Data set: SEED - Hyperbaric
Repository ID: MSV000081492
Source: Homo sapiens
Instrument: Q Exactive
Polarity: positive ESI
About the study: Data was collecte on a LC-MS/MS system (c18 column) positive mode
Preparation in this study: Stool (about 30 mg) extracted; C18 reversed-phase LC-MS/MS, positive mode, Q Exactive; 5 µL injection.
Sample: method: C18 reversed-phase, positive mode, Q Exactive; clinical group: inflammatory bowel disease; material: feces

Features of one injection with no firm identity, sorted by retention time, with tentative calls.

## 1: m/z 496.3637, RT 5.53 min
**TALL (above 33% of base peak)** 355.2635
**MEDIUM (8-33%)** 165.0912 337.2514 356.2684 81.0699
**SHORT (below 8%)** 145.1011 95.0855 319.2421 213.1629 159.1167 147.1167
Composition C28H50NO6+; not identified further. Some main peaks are unassigned, so the spectrum may be mixed.

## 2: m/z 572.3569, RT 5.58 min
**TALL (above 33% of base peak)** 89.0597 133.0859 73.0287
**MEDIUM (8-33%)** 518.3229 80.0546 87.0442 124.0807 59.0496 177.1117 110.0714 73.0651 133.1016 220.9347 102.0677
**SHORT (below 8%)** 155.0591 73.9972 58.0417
Low-mass fragments fit 133.1016 C10H13+, 133.0859 C6H13O3+, 110.0714 C5H8N3+, 89.0597 C4H9O2+, 87.0442 C4H7O2+, 73.0651 C4H9O+, 73.0287 C3H5O2+, 59.0496 C3H7O+. Possible markers: 133.0859 (polyethylene glycol unit), 89.0597 (polyethylene glycol unit). Candidate ion formulas, none certain: C33H50NO7+ (score 0.41, explains 72%). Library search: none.

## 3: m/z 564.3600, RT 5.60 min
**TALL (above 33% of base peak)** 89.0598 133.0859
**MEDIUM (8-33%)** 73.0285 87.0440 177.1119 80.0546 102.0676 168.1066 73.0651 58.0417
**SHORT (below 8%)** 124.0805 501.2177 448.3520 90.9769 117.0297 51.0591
Low-mass fragments fit 133.0859 C6H13O3+, 89.0598 C4H9O2+, 87.0440 C4H7O2+, 73.0651 C4H9O+, 73.0285 C3H5O2+. Possible markers: 133.0859 (polyethylene glycol unit), 89.0598 (polyethylene glycol unit). Formula: undetermined. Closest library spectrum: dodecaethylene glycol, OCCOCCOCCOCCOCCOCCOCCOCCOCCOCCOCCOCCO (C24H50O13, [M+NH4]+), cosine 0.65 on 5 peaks; too weak to name it.
